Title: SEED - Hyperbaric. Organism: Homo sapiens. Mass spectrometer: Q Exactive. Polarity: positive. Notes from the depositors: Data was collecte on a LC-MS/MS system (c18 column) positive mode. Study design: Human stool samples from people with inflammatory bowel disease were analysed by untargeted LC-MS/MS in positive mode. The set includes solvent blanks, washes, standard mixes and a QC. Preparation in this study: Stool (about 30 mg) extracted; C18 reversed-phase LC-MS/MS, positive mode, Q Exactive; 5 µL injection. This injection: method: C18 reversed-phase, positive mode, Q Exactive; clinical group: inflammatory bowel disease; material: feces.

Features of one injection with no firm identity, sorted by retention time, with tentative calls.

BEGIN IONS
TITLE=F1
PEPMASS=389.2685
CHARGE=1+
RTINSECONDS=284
353.247 100 C24H33O2+ (loss of 2 H2O)
371.258 76 C24H35O3+ (loss of H2O)
264.087 40
335.237 31 C24H31O+ (loss of 3 H2O)
192.102 31
218.081 27
372.263 19
220.099 15
371.141 14
171.117 13 C13H15+
104.071 13
145.101 13 C11H13+
354.252 12
89.060 11
95.086 10 C7H11+
129.102 10
271.169 9 C18H23O2+
147.117 9 C11H15+
317.226 9 C24H29+ (loss of H8O4)
245.154 9 C16H21O2+
185.133 9 C14H17+
159.117 8 C12H15+
END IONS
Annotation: C24H37O4+; most likely C24H36O4 as [M+H]+. No structure assigned. Class: Steroids and steroid derivatives. Confidence 0.72.
Possible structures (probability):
- 3,12-Diketocholanic acid, CC(CCC(=O)O)C1CCC2C3CCC4CC(=O)CCC4(C)C3CC(=O)C12C as [M+H]+ (0.09)
- CC(CCC(=O)O)C1CCC2C3C(O)C(O)C4CC(O)CCC4(C)C3CC(O)C12C as [M+H-2H2O]+ (0.07)
- 9(11),(5beta)-Cholenic acid-3alpha-ol-12-one, CC(CCC(=O)O)C1CCC2C3CCC4CC(O)CCC4(C)C3=CC(=O)C12C as [M+H]+ (0.05)
- 7alpha-hydroxy-3-oxochol-4-en-24-oate, CC(CCC(=O)O)C1CCC2C3C(O)CC4=CC(=O)CCC4(C)C3CCC12C as [M+H]+ (0.03)
- other (0.76)

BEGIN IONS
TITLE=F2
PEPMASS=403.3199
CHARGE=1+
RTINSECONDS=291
385.312 100
95.085 39 C7H11+
253.195 38
227.179 35 C17H23+
129.091 34 C7H13O2+
107.085 30 C8H11+
145.101 29 C11H13+
147.117 28 C11H15+
386.314 15
213.164 14 C16H21+
81.070 13 C6H9+
173.132 13 C13H17+
113.096 13 C7H13O+
93.070 13 C7H9+
159.117 13 C12H15+
349.289 13 C26H37+ (loss of 3 H2O)
183.117 12 C14H15+
135.117 11 C10H15+
157.102 11 C12H13+
149.132 10 C11H17+
367.299 10 C26H39O+ (loss of 2 H2O)
215.179 10 C16H23+
END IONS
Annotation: Composition C26H43O3+; not identified further. Class: Steroids and steroid derivatives. Confidence 0.98.

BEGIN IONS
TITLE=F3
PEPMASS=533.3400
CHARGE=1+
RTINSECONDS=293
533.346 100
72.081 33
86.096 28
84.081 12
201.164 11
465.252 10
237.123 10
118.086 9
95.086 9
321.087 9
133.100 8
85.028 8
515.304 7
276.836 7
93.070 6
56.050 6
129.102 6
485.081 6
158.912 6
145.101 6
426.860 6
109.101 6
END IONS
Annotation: Small ions: 145.101 C11H13+, 118.086 C5H12NO2+, 109.101 C8H13+, 95.086 C7H11+, 93.070 C7H9+, 86.096 C5H12N+, 85.028 C4H5O2+, 84.081 C5H10N+, 72.081 C4H10N+, 56.050 C3H6N+. Often a marker: 86.096 (leucine or isoleucine immonium), 84.081 (lysine or pipecolate immonium); isomers are possible.

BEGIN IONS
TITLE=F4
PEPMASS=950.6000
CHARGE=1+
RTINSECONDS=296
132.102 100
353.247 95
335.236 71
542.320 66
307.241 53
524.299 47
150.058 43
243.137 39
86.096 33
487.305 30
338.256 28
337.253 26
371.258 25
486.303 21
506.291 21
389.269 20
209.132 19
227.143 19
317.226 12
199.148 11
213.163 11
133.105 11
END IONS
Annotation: Small ions: 132.102 C6H14NO2+, 86.096 C5H12N+. Often a marker: 86.096 (leucine or isoleucine immonium); isomers are possible.

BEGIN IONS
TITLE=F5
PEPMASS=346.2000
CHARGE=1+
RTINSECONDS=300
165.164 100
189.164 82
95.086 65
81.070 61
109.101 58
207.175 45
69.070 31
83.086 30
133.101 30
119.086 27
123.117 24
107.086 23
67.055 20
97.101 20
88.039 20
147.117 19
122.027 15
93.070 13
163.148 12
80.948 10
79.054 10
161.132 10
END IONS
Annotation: Small ions: 165.164 C12H21+, 163.148 C12H19+, 161.132 C12H17+, 147.117 C11H15+, 133.101 C10H13+, 123.117 C9H15+, 119.086 C9H11+, 109.101 C8H13+, 107.086 C8H11+, 97.101 C7H13+, 95.086 C7H11+, 93.070 C7H9+, 88.039 C3H6NO2+, 83.086 C6H11+, 81.070 C6H9+, 79.054 C6H7+, 69.070 C5H9+, 67.055 C5H7+. Ranked ion formulas (unconfirmed): C20H28NO4+ 0.47.

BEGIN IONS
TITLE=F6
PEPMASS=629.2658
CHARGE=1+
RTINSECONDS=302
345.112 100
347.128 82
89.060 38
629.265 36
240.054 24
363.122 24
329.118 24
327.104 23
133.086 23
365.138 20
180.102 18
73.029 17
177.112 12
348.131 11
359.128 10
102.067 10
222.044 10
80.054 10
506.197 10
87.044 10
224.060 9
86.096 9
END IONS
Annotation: Small ions: 133.086 C6H13O3+, 89.060 C4H9O2+, 87.044 C4H7O2+, 86.096 C5H12N+, 73.029 C3H5O2+. Often a marker: 133.086 (polyethylene glycol unit), 89.060 (polyethylene glycol unit); isomers are possible.

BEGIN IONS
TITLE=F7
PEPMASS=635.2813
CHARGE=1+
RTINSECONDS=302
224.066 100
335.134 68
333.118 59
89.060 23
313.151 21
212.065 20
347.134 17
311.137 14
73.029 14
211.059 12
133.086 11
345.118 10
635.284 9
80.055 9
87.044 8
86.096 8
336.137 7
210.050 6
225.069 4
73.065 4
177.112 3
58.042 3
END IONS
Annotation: Small ions: 133.086 C6H13O3+, 89.060 C4H9O2+, 87.044 C4H7O2+, 86.096 C5H12N+, 73.029 C3H5O2+. Often a marker: 89.060 (polyethylene glycol unit); isomers are possible.

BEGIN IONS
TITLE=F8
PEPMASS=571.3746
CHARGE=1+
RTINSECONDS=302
182.081 100 C9H12NO3+
136.076 51 C8H10NO+
89.060 43
120.081 37 C8H10N+
165.055 35 C9H9O3+
166.086 35 C9H12NO2+
335.237 28 C24H31O+
118.086 25 C5H12NO2+
73.029 23 C3H5O2+
86.096 21 C5H12N+
72.081 20 C4H10N+
133.086 13
536.336 12 C33H46NO5+ (loss of H2O + NH3)
70.066 9 C4H8N+
177.112 9
180.102 8 C10H14NO2+
87.044 8 C4H7O2+
518.324 7
498.274 6
84.081 6 C5H10N+
209.134 6
123.845 6
END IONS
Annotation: Tentative composition C33H51N2O6+. Confidence 0.76.

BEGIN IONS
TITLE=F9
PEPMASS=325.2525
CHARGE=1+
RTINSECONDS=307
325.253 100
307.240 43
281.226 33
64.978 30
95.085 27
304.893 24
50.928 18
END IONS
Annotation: Composition C23H33O+; not identified further. This scan alone may not settle the call.

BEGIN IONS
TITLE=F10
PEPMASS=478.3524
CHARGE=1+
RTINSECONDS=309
442.334 100
86.060 93 C4H8NO+
104.071 69 C4H10NO2+
460.340 32
339.268 22
186.113 13 C9H16NO3+
81.070 11 C6H9+
165.091 10 C10H13O2+
87.044 10 C4H7O2+
95.085 9 C7H11+
85.065 9 C5H9O+
201.163 8
189.164 8 C14H21+
321.258 8
443.333 8
86.097 7 C5H12N+
211.147 7
84.081 7 C5H10N+
107.086 7 C8H11+
121.101 6 C9H13+
214.225 6
109.101 6 C8H13+
END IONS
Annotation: C28H48NO5+; most likely C28H47NO5 as [M+H]+. No structure assigned. Class: Steroids and steroid derivatives. Confidence 0.91.
Possible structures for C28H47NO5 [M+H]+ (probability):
- CC(CCC(=O)NCCCC(=O)O)C1CCC2C3CCC4CC(O)CCC4(C)C3CC(O)C12C (in silico) (0.12)
- other (0.88)

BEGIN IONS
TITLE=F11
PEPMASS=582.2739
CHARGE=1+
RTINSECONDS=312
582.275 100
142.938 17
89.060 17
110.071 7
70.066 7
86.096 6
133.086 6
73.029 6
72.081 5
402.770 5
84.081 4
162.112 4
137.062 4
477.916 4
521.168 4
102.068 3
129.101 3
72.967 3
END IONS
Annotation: Small ions: 133.086 C6H13O3+, 110.071 C5H8N3+, 89.060 C4H9O2+, 86.096 C5H12N+, 84.081 C5H10N+, 73.029 C3H5O2+, 72.081 C4H10N+, 70.066 C4H8N+. Often a marker: 133.086 (polyethylene glycol unit), 110.071 (histidine immonium), 89.060 (polyethylene glycol unit); isomers are possible.

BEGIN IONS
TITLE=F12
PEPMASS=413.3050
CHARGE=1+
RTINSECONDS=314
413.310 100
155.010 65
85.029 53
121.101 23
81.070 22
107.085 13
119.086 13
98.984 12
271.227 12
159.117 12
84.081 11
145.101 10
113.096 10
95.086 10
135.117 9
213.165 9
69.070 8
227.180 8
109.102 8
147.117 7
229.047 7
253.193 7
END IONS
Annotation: Small ions: 159.117 C12H15+, 147.117 C11H15+, 145.101 C11H13+, 135.117 C10H15+, 121.101 C9H13+, 119.086 C9H11+, 109.102 C8H13+, 107.085 C8H11+, 95.086 C7H11+, 85.029 C4H5O2+, 84.081 C5H10N+, 81.070 C6H9+, 69.070 C5H9+. Often a marker: 84.081 (lysine or pipecolate immonium); isomers are possible.

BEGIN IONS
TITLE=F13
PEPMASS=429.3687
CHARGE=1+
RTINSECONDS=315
84.081 100 C5H10N+
129.102 82 C6H13N2O+
411.358 68 C24H47N2O3+ (loss of H2O)
130.086 49 C6H12NO2+
429.368 38 precursor
147.113 29 C6H15N2O2+
412.361 10
393.348 4
375.338 3
95.086 3
81.070 2
69.070 2
394.330 2
380.118 2
END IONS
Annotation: Tentatively 6-amino-2-(12-hydroxyoctadecanoylamino)hexanoic acid, CCCCCCC(O)CCCCCCCCCCC(=O)NC(CCCCN)C(=O)O or a related isomer (C24H48N2O4, [M+H]+). Class: Carboxylic acids and derivatives. Confidence 0.52.
Possible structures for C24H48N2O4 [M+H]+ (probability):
- 6-amino-2-(12-hydroxyoctadecanoylamino)hexanoic acid, CCCCCCC(O)CCCCCCCCCCC(=O)NC(CCCCN)C(=O)O (0.26)
- CCCCCCC(O)CCCCCCCCCCC(=O)NCCCCC(N)C(=O)O (in silico) (0.03)
- other (0.71)

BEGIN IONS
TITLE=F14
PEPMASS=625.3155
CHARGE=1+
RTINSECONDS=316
492.311 100
89.060 44
133.086 24
236.091 20 C12H14NO4+
339.267 19 C24H35O+
510.322 19
201.163 11 C15H21+
177.127 11 C12H17O+
73.029 10 C3H5O2+
121.101 10 C9H13+
493.318 9
86.096 9 C5H12N+
70.065 8 C4H8N+
353.213 8 C20H33O3S+
149.133 8 C11H17+
175.148 8 C13H19+
147.117 7 C11H15+
72.081 7 C4H10N+
135.117 6 C10H15+
161.132 6 C12H17+
433.345 6
80.054 6
END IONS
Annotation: C31H49N2O9S+; most likely C31H45NO9S as [M+NH4]+. No structure assigned. This scan alone may not settle the call. Confidence 0.84.
Possible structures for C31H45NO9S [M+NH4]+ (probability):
- CC(CCC(=O)Nc1ccc(O)c(C(=O)O)c1)C1CCC2C3C(O)CC4CC(OS(=O)(=O)O)CCC4(C)C3CCC12C (in silico) (0.10)
- CC(CCC(=O)Nc1ccc(O)c(C(=O)O)c1)C1CCC2C3C(OS(=O)(=O)O)CC4CC(O)CCC4(C)C3CCC12C (in silico) (0.03)
- other (0.87)

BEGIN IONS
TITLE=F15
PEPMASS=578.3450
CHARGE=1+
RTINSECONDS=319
578.344 100 precursor
413.266 18 C24H38NaO4+
133.086 17
89.060 15
188.069 14 C9H11NNaO2+
73.029 5 C3H5O2+
560.335 5 C33H47NNaO5+ (loss of H2O)
84.081 4 C5H10N+
296.304 3
273.775 3
297.763 3
102.055 2 C4H8NO2+
END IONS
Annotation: Likely Phe-CA, CC(CCC(=O)NC(Cc1ccccc1)C(=O)O)C1CCC2C3C(O)CC4CC(O)CCC4(C)C3CC(O)C12C or a close isomer (C33H49NO6, [M+Na]+). Confidence 0.72.
Possible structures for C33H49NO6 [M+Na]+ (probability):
- Phe-CA, CC(CCC(=O)NC(Cc1ccccc1)C(=O)O)C1CCC2C3C(O)CC4CC(O)CCC4(C)C3CC(O)C12C (0.16)
- CC(CCC(=O)NCC(=O)OCc1ccccc1)C1CCC2C3C(O)CC4CC(O)CCC4(C)C3CC(O)C12C (0.11)
- COC(=O)C(NC(=O)CCC(C)C1CCC2C3C(O)CC4CC(O)CCC4(C)C3CC(O)C12C)c1ccccc1 (0.06)
- other (0.67)

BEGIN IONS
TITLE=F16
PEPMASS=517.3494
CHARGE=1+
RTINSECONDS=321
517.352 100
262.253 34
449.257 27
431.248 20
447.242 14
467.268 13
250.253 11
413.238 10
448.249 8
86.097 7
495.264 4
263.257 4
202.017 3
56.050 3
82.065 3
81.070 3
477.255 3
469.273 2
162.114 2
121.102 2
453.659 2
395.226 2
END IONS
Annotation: Small ions: 121.102 C9H13+, 86.097 C5H12N+, 82.065 C5H8N+, 81.070 C6H9+, 56.050 C3H6N+. Often a marker: 86.097 (leucine or isoleucine immonium); isomers are possible.

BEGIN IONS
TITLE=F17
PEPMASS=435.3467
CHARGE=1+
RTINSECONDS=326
90.977 100
399.326 66 C27H43O2+ (loss of 2 H2O)
220.934 40
417.336 37 C27H45O3+ (loss of H2O)
95.086 33 C7H11+
381.316 30 C27H41O+ (loss of 3 H2O)
81.070 23 C6H9+
288.922 13
119.086 12 C9H11+
109.101 12 C8H13+
107.086 8 C8H11+
241.196 8
147.116 8
173.133 7 C13H17+
67.054 7 C5H7+
159.117 6 C12H15+
93.070 6 C7H9+
409.736 6
171.116 6 C13H15+
65.914 5
END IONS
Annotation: Tentative composition C27H47O4+. Confidence 0.88.

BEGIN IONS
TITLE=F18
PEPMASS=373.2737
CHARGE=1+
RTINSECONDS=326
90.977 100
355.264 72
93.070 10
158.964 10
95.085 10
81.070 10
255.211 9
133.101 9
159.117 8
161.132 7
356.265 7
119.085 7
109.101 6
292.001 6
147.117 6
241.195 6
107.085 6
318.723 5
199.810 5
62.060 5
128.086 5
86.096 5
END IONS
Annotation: Composition C24H37O3+; not identified further. Much of the strong signal is not assigned to this ion.

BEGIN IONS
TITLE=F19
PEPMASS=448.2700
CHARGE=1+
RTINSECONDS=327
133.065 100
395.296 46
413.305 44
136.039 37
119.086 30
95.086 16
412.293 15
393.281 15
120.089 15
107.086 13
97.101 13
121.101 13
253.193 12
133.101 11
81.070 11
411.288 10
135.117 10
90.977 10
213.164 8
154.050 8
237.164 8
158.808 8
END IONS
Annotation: Mass differences fit HCl to 412.293. Small ions: 154.050 C7H8NO3+, 135.117 C10H15+, 133.101 C10H13+, 121.101 C9H13+, 119.086 C9H11+, 107.086 C8H11+, 97.101 C7H13+, 95.086 C7H11+, 81.070 C6H9+.

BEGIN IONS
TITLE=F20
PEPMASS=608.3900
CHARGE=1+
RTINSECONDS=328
194.118 100 C11H16NO2+
89.060 94
133.086 55
73.029 47 C3H5O2+
80.055 31
87.044 15 C4H7O2+
177.112 13
86.096 13 C5H12N+
102.068 9
73.065 9 C4H9O+
135.044 8 C8H7O2+
396.463 7
84.081 7 C5H10N+
128.964 7
236.090 6
467.677 6
317.067 6 C16H13O7+
68.880 6
51.926 4
END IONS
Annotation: Tentative composition C32H54N3O8+. This ion alone may not settle the call. Confidence 0.51.

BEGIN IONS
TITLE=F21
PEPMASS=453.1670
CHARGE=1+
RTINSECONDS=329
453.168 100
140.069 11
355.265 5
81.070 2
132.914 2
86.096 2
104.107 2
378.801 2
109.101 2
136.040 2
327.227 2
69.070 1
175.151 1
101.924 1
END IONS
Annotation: Small ions: 109.101 C8H13+, 104.107 C5H14NO+, 86.096 C5H12N+, 81.070 C6H9+, 69.070 C5H9+. Often a marker: 104.107 (choline), 86.096 (leucine or isoleucine immonium); isomers are possible.

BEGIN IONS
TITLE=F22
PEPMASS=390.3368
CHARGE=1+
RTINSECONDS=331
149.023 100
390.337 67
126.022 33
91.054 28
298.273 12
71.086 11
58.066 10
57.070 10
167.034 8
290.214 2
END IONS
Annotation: C25H44NO2+; most likely C25H44NO2 as [M]+. No structure assigned. Much of the strong signal is not assigned to this ion.
